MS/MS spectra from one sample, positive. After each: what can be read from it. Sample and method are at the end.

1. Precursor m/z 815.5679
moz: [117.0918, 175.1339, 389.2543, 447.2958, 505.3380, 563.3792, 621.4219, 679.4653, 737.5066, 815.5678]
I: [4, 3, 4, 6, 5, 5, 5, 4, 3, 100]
Ion formula probably C46H81NaO8P+. Another ion of the same compound would help confirm this. Observed at 9.9 min.

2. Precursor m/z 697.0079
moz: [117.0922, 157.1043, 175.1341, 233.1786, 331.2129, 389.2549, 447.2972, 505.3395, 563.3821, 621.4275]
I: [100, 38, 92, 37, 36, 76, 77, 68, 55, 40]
No confident formula. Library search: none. Observed at 9.0 min.

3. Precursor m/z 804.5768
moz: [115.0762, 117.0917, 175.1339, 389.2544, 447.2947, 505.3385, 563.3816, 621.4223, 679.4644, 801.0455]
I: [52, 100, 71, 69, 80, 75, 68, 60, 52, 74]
No confident formula. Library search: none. Observed at 9.9 min.

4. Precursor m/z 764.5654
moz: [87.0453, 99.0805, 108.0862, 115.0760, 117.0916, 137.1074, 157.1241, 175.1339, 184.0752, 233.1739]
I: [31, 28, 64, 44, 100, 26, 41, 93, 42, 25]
Tentatively the lipid PC O-36:6 (C44H78NO7P, [M+H]+). This scan alone may not settle the call. Confidence 0.59. Observed at 9.6 min.
Peaks:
m/z 233.1739 C12H25O4+
m/z 175.1339 C9H19O3+
m/z 157.1241 C9H17O2+
m/z 117.0916 C6H13O2+
m/z 115.0760 C6H11O2+
m/z 99.0805 C6H11O+
m/z 87.0453 C4H7O2+

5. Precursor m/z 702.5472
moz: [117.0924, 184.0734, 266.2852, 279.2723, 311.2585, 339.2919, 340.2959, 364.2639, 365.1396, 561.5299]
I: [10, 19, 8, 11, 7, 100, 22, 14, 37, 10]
Ion formula probably C39H77NO7P+. Class: Glycerophospholipids. This scan alone may not settle the call. Confidence 0.90. Observed at 9.5 min.
Peaks:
m/z 561.5299 C37H69O3+ (C2H8NO4P lost)
m/z 339.2919 C21H39O3+
m/z 311.2585 C19H35O3+
m/z 279.2723 C19H35O+
m/z 266.2852 C18H36N+
m/z 184.0734 C5H15NO4P+
m/z 117.0924 C6H13O2+

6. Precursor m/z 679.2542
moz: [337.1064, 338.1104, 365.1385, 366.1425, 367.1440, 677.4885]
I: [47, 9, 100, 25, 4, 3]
Candidate ion formulas, none certain: C40H39O10+ (score 0.12, explains 91%). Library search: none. Observed at 10.4 min.

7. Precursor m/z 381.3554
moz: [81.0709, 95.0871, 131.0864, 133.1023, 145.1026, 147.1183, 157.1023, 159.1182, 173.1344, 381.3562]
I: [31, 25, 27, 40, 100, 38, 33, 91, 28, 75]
C28H45+; most likely C28H48O2 as [M+H-2H2O]+. No structure assigned. Confidence 0.72. Observed at 9.0 min.
Peaks:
m/z 381.3562 precursor
m/z 173.1344 C13H17+
m/z 159.1182 C12H15+
m/z 157.1023 C12H13+
m/z 147.1183 C11H15+
m/z 145.1026 C11H13+
m/z 133.1023 C10H13+
m/z 131.0864 C10H11+
m/z 95.0871 C7H11+
m/z 81.0709 C6H9+

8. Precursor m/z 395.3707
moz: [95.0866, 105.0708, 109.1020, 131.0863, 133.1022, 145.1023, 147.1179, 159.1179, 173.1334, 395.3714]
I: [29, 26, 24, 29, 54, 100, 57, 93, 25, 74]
Ion formula probably C29H47+. Class: Steroids and steroid derivatives. Confidence 0.88. Observed at 9.2 min.
Peaks:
m/z 395.3714 precursor
m/z 173.1334 C13H17+
m/z 159.1179 C12H15+
m/z 147.1179 C11H15+
m/z 145.1023 C11H13+
m/z 133.1022 C10H13+
m/z 131.0863 C10H11+
m/z 109.1020 C8H13+
m/z 105.0708 C8H9+
m/z 95.0866 C7H11+
Ranked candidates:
0.19 Ikshusterol, CCC(CCC(C)C1CCC2C3C(O)C=C4CC(O)CCC4(C)C3CCC12C)C(C)C as [M+H-2H2O]+
0.04 Stigmast-4-ene-3,6-diol, CCC(CCC(C)C1CCC2C3CC(O)C4=CC(O)CCC4(C)C3CCC12C)C(C)C as [M+H-2H2O]+
0.04 CCC(CCC(C)C1CCC2C3C=CC4=CC=CCC4(C)C3CCC12C)C(C)C as [M+H]+
0.73 something else

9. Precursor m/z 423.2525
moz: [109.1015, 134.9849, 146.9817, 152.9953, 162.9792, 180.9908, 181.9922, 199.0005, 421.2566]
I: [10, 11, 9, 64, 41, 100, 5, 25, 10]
Tentatively dibutyl 2-dibutoxyphosphorylbutanedioate, CCCCOC(=O)CC(C(=O)OCCCC)P(=O)(OCCCC)OCCCC (C20H39O7P, [M+H]+). This scan alone may not settle the call. Confidence 0.58. Observed at 11.0 min.
Peaks:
m/z 199.0005 C4H8O7P+
m/z 180.9908 C4H6O6P+
m/z 162.9792 C4H4O5P+
m/z 152.9953 C3H6O5P+
m/z 134.9849 C3H4O4P+
m/z 109.1015 C8H13+
Ranked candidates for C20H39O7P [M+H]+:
0.58 dibutyl 2-dibutoxyphosphorylbutanedioate, CCCCOC(=O)CC(C(=O)OCCCC)P(=O)(OCCCC)OCCCC
0.42 something else

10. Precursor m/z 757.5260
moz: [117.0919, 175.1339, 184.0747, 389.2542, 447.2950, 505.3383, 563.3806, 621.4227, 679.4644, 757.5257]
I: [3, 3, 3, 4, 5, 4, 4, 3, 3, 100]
Ion formula probably C42H75N2NaO6P+. Another ion of the same compound would help confirm this. Confidence 0.87. Observed at 9.4 min.
Peaks:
m/z 757.5257 precursor
m/z 447.2950 C20H45N2NaO5P+
m/z 175.1339 C9H19O3+
m/z 117.0919 C6H13O2+

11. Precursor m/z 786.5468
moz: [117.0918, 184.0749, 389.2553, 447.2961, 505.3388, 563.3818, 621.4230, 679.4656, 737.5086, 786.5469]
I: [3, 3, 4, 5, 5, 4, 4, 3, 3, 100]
Ion formula probably C44H78NNaO7P+. Another ion of the same compound would help confirm this. Confidence 0.78. Observed at 9.6 min.
Peaks:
m/z 786.5469 precursor
m/z 621.4230 C34H63NaO6P+ (C10H15NO lost)
m/z 117.0918 C6H13O2+

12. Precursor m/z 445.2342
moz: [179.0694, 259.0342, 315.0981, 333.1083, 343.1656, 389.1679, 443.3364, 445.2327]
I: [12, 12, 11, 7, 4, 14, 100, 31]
Ion formula probably C20H39NaO7P+. Observed at 10.8 min.

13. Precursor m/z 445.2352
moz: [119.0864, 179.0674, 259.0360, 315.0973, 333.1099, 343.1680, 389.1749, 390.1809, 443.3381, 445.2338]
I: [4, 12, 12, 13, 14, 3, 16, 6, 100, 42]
Ion formula probably C20H39NaO7P+. Observed at 10.2 min.

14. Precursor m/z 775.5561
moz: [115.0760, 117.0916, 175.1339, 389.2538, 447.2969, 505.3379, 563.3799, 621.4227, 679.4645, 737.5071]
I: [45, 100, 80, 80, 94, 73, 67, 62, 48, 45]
No confident formula. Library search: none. Observed at 9.6 min.

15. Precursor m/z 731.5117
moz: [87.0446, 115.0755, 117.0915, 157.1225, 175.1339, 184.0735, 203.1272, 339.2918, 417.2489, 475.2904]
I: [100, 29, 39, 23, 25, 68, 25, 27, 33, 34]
Low-mass fragments fit 87.0446 C4H7O2+. Candidate ion formulas, none certain: C43H71O9+ (score 0.42, explains 83%). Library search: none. Observed at 9.6 min.

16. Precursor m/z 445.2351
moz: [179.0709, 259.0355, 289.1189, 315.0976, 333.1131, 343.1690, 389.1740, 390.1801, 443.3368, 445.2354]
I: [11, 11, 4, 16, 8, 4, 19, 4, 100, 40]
Ion formula probably C20H39NaO7P+. Observed at 10.3 min.

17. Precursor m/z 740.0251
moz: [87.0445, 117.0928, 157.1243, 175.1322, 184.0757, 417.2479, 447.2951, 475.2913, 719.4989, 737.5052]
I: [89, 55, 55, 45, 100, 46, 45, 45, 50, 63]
Low-mass fragments fit 87.0445 C4H7O2+. No confident formula. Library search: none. Observed at 9.5 min.

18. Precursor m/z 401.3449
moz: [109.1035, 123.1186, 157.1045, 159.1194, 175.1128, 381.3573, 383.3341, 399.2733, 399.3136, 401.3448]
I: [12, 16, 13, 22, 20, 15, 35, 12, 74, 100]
Composition C27H45O2+; not identified further. This scan alone may not settle the call. Observed at 9.0 min.

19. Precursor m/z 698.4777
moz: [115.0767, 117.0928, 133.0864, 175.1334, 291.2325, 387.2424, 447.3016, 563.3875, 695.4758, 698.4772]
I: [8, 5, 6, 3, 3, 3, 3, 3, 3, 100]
C38H69NO8P+; most likely C38H68NO8P as [M+H]+. No structure assigned. This scan alone may not settle the call. Confidence 0.76. Observed at 9.2 min.
Peaks:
m/z 698.4772 precursor
m/z 563.3875 C33H56O5P+ (C5H13NO3 lost)
m/z 291.2325 C19H31O2+
m/z 175.1334 C9H19O3+
m/z 117.0928 C6H13O2+
m/z 115.0767 C6H11O2+

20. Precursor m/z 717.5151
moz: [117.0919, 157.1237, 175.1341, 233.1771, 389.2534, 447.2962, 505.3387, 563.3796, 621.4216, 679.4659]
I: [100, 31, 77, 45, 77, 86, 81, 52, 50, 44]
Candidate ion formulas, none certain: C46H69O6+ (score 0.16, explains 91%); C39H74O9P+ (score 0.14, explains 96%). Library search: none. Observed at 9.2 min.

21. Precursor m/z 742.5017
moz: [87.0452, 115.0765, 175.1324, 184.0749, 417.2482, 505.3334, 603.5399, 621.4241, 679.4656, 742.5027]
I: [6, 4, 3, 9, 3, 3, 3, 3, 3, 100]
Low-mass fragments fit 87.0452 C4H7O2+. Candidate ion formulas, none certain: C40H73NO9P+ (score 0.11, explains 91%). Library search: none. Observed at 9.5 min.

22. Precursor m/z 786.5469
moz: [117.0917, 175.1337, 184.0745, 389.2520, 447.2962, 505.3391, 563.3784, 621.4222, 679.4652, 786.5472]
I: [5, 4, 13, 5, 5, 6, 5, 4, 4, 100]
Ion formula probably C44H78NNaO7P+. Another ion of the same compound would help confirm this. Confidence 0.70. Observed at 9.6 min.
Peaks:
m/z 786.5472 precursor
m/z 175.1337 C9H19O3+
m/z 117.0917 C6H13O2+

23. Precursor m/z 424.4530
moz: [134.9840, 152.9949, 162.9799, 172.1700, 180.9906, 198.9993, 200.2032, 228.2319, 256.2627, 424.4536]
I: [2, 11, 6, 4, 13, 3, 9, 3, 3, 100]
Composition C28H58NO+; not identified further. This scan alone may not settle the call. Observed at 10.9 min.

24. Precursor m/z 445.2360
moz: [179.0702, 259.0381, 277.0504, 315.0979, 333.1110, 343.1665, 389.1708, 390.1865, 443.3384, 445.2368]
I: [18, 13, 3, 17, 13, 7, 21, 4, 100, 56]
Ion formula probably C20H39NaO7P+. Observed at 9.7 min.

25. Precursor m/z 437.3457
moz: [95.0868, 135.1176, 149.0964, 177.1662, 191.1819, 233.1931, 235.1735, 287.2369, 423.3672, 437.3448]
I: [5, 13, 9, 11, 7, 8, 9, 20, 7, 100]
C30H45O2+; most likely C30H44O2 as [M+H]+. No structure assigned. This scan alone may not settle the call. Confidence 0.76. Observed at 8.9 min.
Peaks:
m/z 437.3448 precursor
m/z 287.2369 C20H31O+ (C10H14O lost)
m/z 233.1931 C16H25O+
m/z 191.1819 C14H23+
m/z 177.1662 C13H21+
m/z 149.0964 C10H13O+
m/z 135.1176 C10H15+
m/z 95.0868 C7H11+
Ranked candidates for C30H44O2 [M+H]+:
0.09 CC1CCC2(C)CCC3(C)C(=CC(=O)C4C5(C)C=CC(=O)C(C)(C)C5CCC43C)C2C1C (in silico)
0.09 CC1(C)CCC2(C)CCC3(C)C(=CC(=O)C4C5(C)C=CC(=O)C(C)(C)C5CCC43C)C2C1 (in silico)
0.82 something else

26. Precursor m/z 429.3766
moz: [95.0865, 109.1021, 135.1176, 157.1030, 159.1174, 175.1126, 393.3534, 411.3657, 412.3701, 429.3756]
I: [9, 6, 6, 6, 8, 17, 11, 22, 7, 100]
Tentatively CCC(CCC(C)C1CCC2C3C(=O)C=C4CC(O)CCC4(C)C3CCC12C)C(C)C or a related isomer (C29H48O2, [M+H]+). Class: Steroids and steroid derivatives. Confidence 0.51. Observed at 9.4 min.
Peaks:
m/z 429.3756 precursor
m/z 411.3657 C29H47O+ (H2O lost)
m/z 393.3534 C29H45+ (2 H2O lost)
m/z 175.1126 C12H15O+
m/z 159.1174 C12H15+
m/z 157.1030 C12H13+
m/z 135.1176 C10H15+
m/z 109.1021 C8H13+
m/z 95.0865 C7H11+
Ranked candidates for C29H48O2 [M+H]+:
0.35 CCC(CCC(C)C1CCC2C3C(=O)C=C4CC(O)CCC4(C)C3CCC12C)C(C)C
0.07 CCC(CCC(C)C1CCC2C3C(C=O)=C4CC(O)CCC4(C)C3CCC12C)C(C)C
0.05 Stigmastane-3,6-dione, CCC(CCC(C)C1CCC2C3CC(=O)C4CC(=O)CCC4(C)C3CCC12C)C(C)C
0.53 something else

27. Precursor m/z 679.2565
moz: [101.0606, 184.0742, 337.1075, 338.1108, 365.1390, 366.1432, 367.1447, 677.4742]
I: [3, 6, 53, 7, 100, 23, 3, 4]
Candidate ion formulas, none certain: C40H39O10+ (score 0.14, explains 94%). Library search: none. Observed at 9.3 min.

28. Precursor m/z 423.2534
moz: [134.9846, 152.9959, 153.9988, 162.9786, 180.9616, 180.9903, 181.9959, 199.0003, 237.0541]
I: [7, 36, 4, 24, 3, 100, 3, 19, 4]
C20H40O7P+; most likely C20H39O7P as [M+H]+. No structure assigned. This scan alone may not settle the call. Confidence 0.82. Observed at 10.5 min.
Peaks:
m/z 237.0541 C8H14O6P+ (C12H26O lost)
m/z 199.0003 C4H8O7P+
m/z 180.9903 C4H6O6P+
m/z 162.9786 C4H4O5P+
m/z 152.9959 C3H6O5P+
m/z 134.9846 C3H4O4P+
Ranked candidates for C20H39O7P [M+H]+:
0.30 dibutyl 2-dibutoxyphosphorylbutanedioate, CCCCOC(=O)CC(C(=O)OCCCC)P(=O)(OCCCC)OCCCC
0.11 (1,4-dioctoxy-1,4-dioxobutan-2-yl)phosphonic acid, CCCCCCCCOC(=O)CC(C(=O)OCCCCCCCC)P(=O)(O)O
0.59 something else

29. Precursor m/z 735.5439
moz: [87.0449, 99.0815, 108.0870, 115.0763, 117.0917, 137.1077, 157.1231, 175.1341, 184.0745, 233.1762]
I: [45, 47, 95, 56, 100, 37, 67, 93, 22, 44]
Ion formula probably C42H76N2O6P+. This scan alone may not settle the call. Confidence 0.82. Observed at 9.4 min.
Peaks:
m/z 175.1341 C9H19O3+
m/z 157.1231 C9H17O2+
m/z 137.1077 C8H13N2+
m/z 117.0917 C6H13O2+
m/z 115.0763 C6H11O2+
m/z 99.0815 C6H11O+
m/z 87.0449 C4H7O2+

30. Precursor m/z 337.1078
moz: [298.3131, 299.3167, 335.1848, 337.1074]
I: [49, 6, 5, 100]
Ion formula probably C18H18NaO5+. This scan alone may not settle the call. Observed at 9.1 min.

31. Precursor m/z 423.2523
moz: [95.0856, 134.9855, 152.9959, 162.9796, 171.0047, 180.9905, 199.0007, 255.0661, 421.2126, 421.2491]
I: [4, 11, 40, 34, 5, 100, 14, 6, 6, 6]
C20H40O7P+; most likely C20H39O7P as [M+H]+. No structure assigned. This scan alone may not settle the call. Confidence 0.85. Observed at 10.4 min.
Peaks:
m/z 255.0661 C8H16O7P+ (C12H24 lost)
m/z 199.0007 C4H8O7P+
m/z 180.9905 C4H6O6P+
m/z 171.0047 C3H8O6P+
m/z 162.9796 C4H4O5P+
m/z 152.9959 C3H6O5P+
m/z 134.9855 C3H4O4P+
m/z 95.0856 C7H11+
Ranked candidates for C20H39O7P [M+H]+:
0.30 dibutyl 2-dibutoxyphosphorylbutanedioate, CCCCOC(=O)CC(C(=O)OCCCC)P(=O)(OCCCC)OCCCC
0.11 (1,4-dioctoxy-1,4-dioxobutan-2-yl)phosphonic acid, CCCCCCCCOC(=O)CC(C(=O)OCCCCCCCC)P(=O)(O)O
0.59 something else

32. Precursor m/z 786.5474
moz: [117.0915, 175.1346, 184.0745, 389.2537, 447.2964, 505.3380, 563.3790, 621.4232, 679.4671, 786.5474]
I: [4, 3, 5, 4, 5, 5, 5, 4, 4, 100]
Ion formula probably C44H78NNaO7P+. Another ion of the same compound would help confirm this. Confidence 0.79. Observed at 9.6 min.
Peaks:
m/z 786.5474 precursor
m/z 621.4232 C34H63NaO6P+ (C10H15NO lost)
m/z 175.1346 C9H19O3+
m/z 117.0915 C6H13O2+

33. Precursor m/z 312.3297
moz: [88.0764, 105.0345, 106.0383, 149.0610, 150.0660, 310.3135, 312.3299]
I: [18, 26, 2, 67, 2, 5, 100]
Composition C20H42NO+; not identified further. This scan alone may not settle the call. Observed at 8.9 min.

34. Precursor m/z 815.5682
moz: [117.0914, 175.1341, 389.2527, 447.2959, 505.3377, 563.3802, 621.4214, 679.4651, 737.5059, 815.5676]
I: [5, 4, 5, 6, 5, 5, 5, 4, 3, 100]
Ion formula probably C46H81NaO8P+. Another ion of the same compound would help confirm this. Observed at 9.8 min.

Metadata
Organism: Homo sapiens
Acquired on: maXis
Study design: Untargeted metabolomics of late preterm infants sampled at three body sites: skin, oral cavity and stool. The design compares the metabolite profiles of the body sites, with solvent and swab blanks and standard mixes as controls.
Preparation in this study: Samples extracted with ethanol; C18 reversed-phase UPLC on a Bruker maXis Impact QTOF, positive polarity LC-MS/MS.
Clinical group: healthy late preterm infant
Method: C18 RP-UPLC maXis Impact positive mode
Material: oral cavity swab
